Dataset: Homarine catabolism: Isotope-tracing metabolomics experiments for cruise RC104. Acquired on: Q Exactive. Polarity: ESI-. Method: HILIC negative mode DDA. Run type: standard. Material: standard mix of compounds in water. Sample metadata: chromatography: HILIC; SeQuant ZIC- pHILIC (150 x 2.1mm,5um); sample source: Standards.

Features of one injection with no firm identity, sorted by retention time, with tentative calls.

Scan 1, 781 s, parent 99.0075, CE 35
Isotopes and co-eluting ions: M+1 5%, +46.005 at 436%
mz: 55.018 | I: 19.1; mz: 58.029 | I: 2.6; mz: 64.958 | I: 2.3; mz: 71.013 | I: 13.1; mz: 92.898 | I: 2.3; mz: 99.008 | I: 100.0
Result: Precursor loses CO to 71.013, CO2 to 55.018. Low-mass fragments fit 71.013 C3H3O2-, 55.018 C3H3O-. No confident formula. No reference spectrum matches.

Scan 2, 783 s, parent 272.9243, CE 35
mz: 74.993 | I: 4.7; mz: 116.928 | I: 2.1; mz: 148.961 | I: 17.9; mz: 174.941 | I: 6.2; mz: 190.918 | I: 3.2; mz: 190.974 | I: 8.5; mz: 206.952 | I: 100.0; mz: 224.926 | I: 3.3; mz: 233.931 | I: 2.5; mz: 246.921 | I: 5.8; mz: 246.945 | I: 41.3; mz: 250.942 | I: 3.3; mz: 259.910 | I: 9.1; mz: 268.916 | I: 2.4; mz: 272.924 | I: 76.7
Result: Likely inorganic or metal-containing ion. Confidence 0.80.

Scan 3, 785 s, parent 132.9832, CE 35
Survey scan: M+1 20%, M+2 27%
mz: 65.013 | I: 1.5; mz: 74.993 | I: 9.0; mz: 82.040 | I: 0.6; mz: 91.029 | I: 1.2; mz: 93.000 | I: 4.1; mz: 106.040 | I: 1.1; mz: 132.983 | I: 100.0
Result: No confident formula. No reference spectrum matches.

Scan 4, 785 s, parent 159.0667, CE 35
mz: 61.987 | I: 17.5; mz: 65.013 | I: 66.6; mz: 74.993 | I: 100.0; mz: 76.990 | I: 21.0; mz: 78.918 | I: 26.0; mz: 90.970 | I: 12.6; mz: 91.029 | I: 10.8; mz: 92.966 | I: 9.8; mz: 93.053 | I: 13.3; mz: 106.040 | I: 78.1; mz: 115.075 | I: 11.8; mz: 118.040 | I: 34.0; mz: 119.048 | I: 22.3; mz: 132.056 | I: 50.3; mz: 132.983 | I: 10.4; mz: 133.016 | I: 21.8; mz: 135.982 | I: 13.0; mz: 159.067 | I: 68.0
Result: Tentative composition C8H7N4-. This spectrum alone may not be enough to confirm it. Confidence 0.77.
Peak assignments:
65.013: C3HN2- (loss of C5H6N2)
91.029: C5H3N2- (loss of C3H4N2)
106.040: C5H4N3- (loss of C3H3N)
118.040: C6H4N3- (loss of C2H3N)
119.048: C6H5N3-•
132.056: C7H6N3- (loss of HCN)
159.067: C8H7N4- (precursor)

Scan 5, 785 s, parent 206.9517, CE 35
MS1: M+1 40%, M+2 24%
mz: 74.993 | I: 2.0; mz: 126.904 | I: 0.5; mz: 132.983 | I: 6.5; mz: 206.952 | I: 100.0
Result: Likely inorganic or metal-containing ion. This scan alone may not settle the call. Confidence 0.78.

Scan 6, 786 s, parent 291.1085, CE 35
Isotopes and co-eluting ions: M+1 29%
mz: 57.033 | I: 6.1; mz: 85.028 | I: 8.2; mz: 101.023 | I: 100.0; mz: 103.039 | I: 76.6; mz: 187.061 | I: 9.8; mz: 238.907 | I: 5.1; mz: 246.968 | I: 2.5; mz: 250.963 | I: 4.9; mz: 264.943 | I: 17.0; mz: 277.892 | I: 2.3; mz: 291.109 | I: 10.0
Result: Tentative composition C12H19O8-. Confidence 0.51.
Peak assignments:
57.033: C3H5O-
85.028: C4H5O2-
101.023: C4H5O3-
103.039: C4H7O3-
187.061: C8H11O5-
291.109: C12H19O8- (precursor)

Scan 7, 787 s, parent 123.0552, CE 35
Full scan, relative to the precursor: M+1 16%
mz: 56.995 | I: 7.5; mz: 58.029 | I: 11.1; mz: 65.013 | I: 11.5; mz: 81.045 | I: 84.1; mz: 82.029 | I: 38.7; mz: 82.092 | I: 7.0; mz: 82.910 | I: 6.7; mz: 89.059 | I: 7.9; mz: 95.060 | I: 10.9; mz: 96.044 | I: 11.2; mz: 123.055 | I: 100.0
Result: Precursor loses HCN to 96.044, CO to 95.060, C2H2O to 81.045. Low-mass fragments fit 95.060 C5H7N2-, 82.029 C4H4NO-, 81.045 C4H5N2-. No confident formula. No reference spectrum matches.

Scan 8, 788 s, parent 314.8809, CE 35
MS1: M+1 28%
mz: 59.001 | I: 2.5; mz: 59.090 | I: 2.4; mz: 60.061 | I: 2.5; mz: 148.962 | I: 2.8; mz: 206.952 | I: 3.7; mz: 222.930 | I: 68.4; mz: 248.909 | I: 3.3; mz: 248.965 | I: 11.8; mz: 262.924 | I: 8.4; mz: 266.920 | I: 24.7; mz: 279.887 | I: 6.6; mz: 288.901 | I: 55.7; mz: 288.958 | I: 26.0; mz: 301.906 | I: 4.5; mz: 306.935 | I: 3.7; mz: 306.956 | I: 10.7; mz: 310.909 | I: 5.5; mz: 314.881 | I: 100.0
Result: Likely inorganic or metal-containing ion. Confidence 0.80.

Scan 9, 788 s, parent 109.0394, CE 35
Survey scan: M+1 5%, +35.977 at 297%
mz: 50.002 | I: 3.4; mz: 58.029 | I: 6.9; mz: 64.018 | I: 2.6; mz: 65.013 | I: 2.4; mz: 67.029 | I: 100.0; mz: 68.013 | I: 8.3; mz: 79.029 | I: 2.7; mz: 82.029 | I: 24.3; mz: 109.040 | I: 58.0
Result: Precursor loses HCN to 82.029, C2H2O to 67.029. Low-mass fragments fit 82.029 C4H4NO-, 68.013 C3H2NO-, 67.029 C3H3N2-. No confident formula. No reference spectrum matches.

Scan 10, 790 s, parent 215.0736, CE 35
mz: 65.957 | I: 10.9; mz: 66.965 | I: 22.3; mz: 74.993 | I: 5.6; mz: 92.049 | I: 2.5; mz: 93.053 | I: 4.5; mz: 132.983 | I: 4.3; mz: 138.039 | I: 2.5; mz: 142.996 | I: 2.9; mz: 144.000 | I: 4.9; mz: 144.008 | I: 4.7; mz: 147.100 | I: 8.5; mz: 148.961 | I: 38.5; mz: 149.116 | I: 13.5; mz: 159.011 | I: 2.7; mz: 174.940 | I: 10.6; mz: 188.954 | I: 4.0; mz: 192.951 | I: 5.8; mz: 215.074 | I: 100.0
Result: No confident formula. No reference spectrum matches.

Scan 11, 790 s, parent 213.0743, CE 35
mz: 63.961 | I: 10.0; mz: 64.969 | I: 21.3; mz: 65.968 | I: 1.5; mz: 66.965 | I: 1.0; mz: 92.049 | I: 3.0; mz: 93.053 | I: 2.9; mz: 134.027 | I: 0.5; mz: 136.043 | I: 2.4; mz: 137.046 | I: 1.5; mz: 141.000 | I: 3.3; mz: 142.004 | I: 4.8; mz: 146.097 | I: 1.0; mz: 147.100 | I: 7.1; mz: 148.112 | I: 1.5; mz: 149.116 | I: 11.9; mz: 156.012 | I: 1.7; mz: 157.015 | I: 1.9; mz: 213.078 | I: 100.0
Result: Low-mass fragments fit 92.049 C6H6N-. No confident formula. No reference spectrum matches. The spectrum may be mixed.

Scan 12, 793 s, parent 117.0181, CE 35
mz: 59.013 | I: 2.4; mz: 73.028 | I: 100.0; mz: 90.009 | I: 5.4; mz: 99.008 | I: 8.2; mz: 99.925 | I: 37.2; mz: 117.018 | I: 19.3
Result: [M-H]- of C4H6O4, probably Succinic acid, O=C(O)CCC(=O)O. Confidence 0.71. The spectrum may be mixed.
Peak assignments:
73.028: C3H5O2- (loss of CO2)
99.008: C4H3O3- (loss of H2O)
117.018: C4H5O4- (precursor)
Ranked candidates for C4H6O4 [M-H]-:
Succinic acid, O=C(O)CCC(=O)O: 71%
none of these: 29%

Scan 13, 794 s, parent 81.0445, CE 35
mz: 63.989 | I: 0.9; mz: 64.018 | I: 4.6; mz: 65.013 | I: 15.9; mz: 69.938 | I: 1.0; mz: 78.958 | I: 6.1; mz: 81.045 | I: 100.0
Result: Precursor loses NH3 to 64.018. Low-mass fragments fit 64.018 C4H2N-. No confident formula. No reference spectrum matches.

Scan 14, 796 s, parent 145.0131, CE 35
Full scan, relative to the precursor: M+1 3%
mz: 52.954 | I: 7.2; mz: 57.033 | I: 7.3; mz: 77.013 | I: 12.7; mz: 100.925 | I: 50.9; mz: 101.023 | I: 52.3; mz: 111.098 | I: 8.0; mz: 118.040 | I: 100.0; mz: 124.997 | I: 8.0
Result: Tentative composition C5H5O5-. This scan alone may not settle the call. Some main peaks are unassigned, so the spectrum may be mixed.

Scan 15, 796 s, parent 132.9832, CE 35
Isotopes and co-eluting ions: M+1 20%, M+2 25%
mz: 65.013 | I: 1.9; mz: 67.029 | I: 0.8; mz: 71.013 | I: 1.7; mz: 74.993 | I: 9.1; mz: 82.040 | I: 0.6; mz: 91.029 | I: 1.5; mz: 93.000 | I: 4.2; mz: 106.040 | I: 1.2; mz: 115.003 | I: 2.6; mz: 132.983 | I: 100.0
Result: Low-mass fragments fit 71.013 C3H3O2-. No confident formula. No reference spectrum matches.

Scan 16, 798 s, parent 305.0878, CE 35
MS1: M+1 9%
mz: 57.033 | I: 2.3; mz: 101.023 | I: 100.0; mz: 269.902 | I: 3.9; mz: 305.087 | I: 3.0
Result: Low-mass fragments fit 101.023 C4H5O3-. Candidate ion formulas, none certain: C12H17O9- 0.78; C13H13N4O5- 0.18. Top candidate: [M-H]- of C12H18O9. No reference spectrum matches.

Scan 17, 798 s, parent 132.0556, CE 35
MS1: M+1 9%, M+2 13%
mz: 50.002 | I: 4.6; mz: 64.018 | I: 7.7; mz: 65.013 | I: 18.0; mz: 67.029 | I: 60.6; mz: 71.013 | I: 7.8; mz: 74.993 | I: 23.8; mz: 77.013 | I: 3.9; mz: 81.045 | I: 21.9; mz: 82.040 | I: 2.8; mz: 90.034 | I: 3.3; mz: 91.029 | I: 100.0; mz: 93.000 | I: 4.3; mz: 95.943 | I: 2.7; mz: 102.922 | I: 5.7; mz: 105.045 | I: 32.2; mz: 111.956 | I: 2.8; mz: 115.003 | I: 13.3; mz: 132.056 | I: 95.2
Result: Ion C7H6N3-, likely [M-H]- of C7H7N3; structure open. This scan alone may not settle the call. Confidence 0.82.
Peak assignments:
50.002: C3N- (loss of C4H6N2)
64.018: C4H2N- (loss of C3H4N2)
65.013: C3HN2- (loss of C4H5N)
67.029: C3H3N2- (loss of C4H3N)
91.029: C5H3N2- (loss of C2H3N)
105.045: C6H5N2- (loss of HCN)
132.056: C7H6N3- (precursor)
Ranked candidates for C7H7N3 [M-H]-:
1-(1H-pyrrol-2-yl)imidazole, c1c[nH]c(-n2ccnc2)c1: 8%
imidazo[1,2-a]pyridin-5-amine, Nc1cccc2nccn12: 7%
1-(1H-pyrrol-3-yl)imidazole, c1cn(-c2cc[nH]c2)cn1: 6%
1-pyrrol-1-ylimidazole, c1ccn(-n2ccnc2)c1: 5%
4-(1H-imidazol-5-yl)but-3-enenitrile, N#CCC=Cc1cnc[nH]1: 3%
none of these: 71%

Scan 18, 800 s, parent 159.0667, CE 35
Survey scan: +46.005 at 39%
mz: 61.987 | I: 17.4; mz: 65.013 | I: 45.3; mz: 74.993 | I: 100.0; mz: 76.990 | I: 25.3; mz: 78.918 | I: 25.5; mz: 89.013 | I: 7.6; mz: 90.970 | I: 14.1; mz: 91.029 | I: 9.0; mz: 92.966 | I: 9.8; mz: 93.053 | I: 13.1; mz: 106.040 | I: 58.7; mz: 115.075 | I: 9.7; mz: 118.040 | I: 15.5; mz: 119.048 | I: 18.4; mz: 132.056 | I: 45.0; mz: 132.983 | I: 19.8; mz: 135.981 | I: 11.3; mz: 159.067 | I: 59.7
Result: Tentative composition C8H7N4-. This spectrum alone may not be enough to confirm it.

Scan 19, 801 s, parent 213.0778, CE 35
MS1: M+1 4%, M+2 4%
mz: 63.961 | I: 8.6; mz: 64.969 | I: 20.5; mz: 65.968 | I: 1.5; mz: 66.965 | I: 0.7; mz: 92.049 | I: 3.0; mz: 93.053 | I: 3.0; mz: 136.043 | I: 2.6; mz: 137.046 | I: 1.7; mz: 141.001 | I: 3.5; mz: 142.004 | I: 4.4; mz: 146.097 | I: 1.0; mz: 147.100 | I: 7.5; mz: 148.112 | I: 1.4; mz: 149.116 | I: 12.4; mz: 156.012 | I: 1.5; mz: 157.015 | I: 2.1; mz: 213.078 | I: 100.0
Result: Low-mass fragments fit 148.112 C10H14N-, 92.049 C6H6N-. No confident formula. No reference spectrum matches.

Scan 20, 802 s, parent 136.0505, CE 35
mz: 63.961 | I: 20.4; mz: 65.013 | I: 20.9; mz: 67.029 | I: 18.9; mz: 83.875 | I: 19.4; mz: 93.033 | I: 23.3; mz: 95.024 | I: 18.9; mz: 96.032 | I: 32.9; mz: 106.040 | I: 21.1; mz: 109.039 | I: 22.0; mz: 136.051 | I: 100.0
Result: Ion C6H6N3O-, likely [M-H]- of C6H7N3O; structure open. Confidence 0.80.
Peak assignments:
65.013: C3HN2- (loss of C3H5NO)
67.029: C3H3N2- (loss of C3H3NO)
95.024: C4H3N2O- (loss of C2H3N)
96.032: C4H4N2O-•
106.040: C5H4N3- (loss of CH2O)
109.039: C5H5N2O- (loss of HCN)
136.051: C6H6N3O- (precursor)

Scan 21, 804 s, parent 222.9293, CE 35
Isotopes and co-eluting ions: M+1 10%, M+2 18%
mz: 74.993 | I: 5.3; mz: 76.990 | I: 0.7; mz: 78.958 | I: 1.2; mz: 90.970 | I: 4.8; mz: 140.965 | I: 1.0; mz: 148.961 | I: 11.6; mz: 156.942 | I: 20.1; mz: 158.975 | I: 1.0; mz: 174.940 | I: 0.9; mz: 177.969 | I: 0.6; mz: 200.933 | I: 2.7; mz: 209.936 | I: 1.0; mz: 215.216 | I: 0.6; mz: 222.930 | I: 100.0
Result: Likely inorganic or metal-containing ion. Confidence 0.80.

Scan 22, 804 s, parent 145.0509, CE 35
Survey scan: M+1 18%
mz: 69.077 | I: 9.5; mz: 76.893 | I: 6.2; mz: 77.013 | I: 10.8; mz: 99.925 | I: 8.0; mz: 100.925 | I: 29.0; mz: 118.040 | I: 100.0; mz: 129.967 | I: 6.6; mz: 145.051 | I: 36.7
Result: Ion C7H5N4-, likely [M-H]- of C7H6N4; structure open. This scan alone may not settle the call. Confidence 0.92.
Peak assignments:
77.013: C4HN2- (loss of C3H4N2)
118.040: C6H4N3- (loss of HCN)
145.051: C7H5N4- (precursor)

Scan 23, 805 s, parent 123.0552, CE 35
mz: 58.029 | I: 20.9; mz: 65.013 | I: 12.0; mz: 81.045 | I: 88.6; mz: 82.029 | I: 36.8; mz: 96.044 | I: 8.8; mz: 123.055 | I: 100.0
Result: Precursor loses C2H2O to 81.045. Low-mass fragments fit 82.029 C4H4NO-, 81.045 C4H5N2-. No confident formula. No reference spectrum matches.

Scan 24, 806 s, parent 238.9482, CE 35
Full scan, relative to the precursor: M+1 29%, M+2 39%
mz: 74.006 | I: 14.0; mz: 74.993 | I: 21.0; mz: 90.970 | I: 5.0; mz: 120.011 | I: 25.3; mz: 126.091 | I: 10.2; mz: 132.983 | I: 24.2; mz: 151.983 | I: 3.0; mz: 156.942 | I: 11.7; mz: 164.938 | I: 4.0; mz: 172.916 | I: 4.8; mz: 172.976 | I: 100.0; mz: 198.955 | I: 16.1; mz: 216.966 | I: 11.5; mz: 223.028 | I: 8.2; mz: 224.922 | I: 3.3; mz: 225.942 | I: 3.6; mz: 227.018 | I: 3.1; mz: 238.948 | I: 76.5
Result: Likely inorganic or metal-containing ion. Confidence 0.80.

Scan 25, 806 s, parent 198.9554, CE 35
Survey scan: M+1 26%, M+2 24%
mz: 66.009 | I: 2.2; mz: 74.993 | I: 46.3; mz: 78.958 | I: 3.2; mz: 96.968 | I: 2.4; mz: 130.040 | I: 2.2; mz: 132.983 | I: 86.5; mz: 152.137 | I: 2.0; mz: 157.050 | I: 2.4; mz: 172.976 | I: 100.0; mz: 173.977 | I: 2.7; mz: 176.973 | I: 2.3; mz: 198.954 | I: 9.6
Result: Likely inorganic or metal-containing ion. Confidence 0.80.
